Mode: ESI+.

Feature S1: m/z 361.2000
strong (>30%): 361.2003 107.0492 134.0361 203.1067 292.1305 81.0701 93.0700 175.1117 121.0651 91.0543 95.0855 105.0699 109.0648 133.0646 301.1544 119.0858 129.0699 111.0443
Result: Best ion formula, uncertain: C21H29O5+. This scan alone may not settle the call. RT 3.0 min.
Peak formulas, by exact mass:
361.2003: precursor
292.1305: C16H20O5+•
203.1067: C13H15O2+
175.1117: C12H15O+
134.0361: C8H6O2+•
133.0646: C9H9O+
129.0699: C10H9+
121.0651: C8H9O+
119.0858: C9H11+
111.0443: C6H7O2+
109.0648: C7H9O+
107.0492: C7H7O+
105.0699: C8H9+
95.0855: C7H11+
93.0700: C7H9+
91.0543: C7H7+
81.0701: C6H9+

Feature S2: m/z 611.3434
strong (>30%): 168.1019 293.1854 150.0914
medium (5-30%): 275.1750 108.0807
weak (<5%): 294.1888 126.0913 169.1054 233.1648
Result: Best ion formula, uncertain: C33H47N4O7+. Class: Tetrapyrroles and derivatives. This scan alone may not settle the call. RT 3.1 min.
Peak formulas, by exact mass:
293.1854: C16H25N2O3+
275.1750: C16H23N2O2+
233.1648: C14H21N2O+
168.1019: C9H14NO2+
150.0914: C9H12NO+
126.0913: C7H12NO+
108.0807: C7H10N+

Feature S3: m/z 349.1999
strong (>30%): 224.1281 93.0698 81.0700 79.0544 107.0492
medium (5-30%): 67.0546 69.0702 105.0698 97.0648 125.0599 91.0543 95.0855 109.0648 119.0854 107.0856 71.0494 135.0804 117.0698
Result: C20H29O5+; most likely C20H28O5 as [M+H]+. No structure assigned. This scan alone may not settle the call. RT 3.1 min.
Peak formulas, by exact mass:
135.0804: C9H11O+
125.0599: C7H9O2+
119.0854: C9H11+
117.0698: C9H9+
109.0648: C7H9O+
107.0856: C8H11+
107.0492: C7H7O+
105.0698: C8H9+
97.0648: C6H9O+
95.0855: C7H11+
93.0698: C7H9+
91.0543: C7H7+
81.0700: C6H9+
79.0544: C6H7+
71.0494: C4H7O+
69.0702: C5H9+
67.0546: C5H7+

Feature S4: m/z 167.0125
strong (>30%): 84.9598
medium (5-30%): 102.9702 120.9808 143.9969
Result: Reads as inorganic or metal-containing ion. RT 3.1 min.

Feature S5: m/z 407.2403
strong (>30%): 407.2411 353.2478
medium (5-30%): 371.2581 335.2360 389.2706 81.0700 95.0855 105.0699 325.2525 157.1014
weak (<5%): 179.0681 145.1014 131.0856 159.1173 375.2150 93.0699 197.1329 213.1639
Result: Best ion formula, uncertain: C21H36NaO6+. This scan alone may not settle the call. RT 3.1 min.

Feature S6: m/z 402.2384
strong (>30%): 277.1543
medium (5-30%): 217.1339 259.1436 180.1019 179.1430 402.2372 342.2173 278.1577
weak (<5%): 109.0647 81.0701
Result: Likely O=C(CC1C=CC(NC(=O)NC2CCCCC2)C(CO)O1)NCc1ccccc1 (C22H31N3O4, [M+H]+). RT 3.1 min.
Peak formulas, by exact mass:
402.2372: precursor
342.2173: C20H28N3O2+ loss of C2H4O2
277.1543: C15H21N2O3+ (piece *NC1C=CC(CC(=O)NCc2ccccc2)OC1CO)
259.1436: C15H19N2O2+
217.1339: C13H17N2O+
180.1019: C10H14NO2+
179.1430: C12H19O+
109.0647: C7H9O+
81.0701: C6H9+
Chance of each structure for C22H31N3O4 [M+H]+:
72% O=C(CC1C=CC(NC(=O)NC2CCCCC2)C(CO)O1)NCc1ccccc1
28% not listed

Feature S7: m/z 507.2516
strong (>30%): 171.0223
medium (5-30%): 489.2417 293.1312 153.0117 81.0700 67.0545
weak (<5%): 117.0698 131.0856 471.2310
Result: Best ion formula, uncertain: C26H39N2O6S+. RT 3.1 min.
Peak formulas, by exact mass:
489.2417: C26H37N2O5S+ loss of H2O
471.2310: C26H35N2O4S+ loss of 2 H2O
293.1312: C15H21N2O2S+
153.0117: C6H5N2OS+
131.0856: C10H11+
117.0698: C9H9+
81.0700: C6H9+
67.0545: C5H7+

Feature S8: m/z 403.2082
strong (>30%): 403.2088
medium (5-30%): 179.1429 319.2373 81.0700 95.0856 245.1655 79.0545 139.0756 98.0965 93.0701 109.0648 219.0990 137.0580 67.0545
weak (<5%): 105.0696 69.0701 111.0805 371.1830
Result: Mass differences fit CH4O to 371.1830. By mass alone: 111.0805 C7H11O+, 109.0648 C7H9O+, 105.0696 C8H9+, 98.0965 C6H12N+, 95.0856 C7H11+, 93.0701 C7H9+, 81.0700 C6H9+, 79.0545 C6H7+, 69.0701 C5H9+, 67.0545 C5H7+. No formula scored well. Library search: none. RT 3.1 min.

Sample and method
Source given for the study: environmental samples
Acquired on: Q Exactive
Preparation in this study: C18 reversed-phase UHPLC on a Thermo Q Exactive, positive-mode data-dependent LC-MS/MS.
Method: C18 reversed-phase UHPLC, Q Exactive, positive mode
Data set: EMP 500 Metabolomics
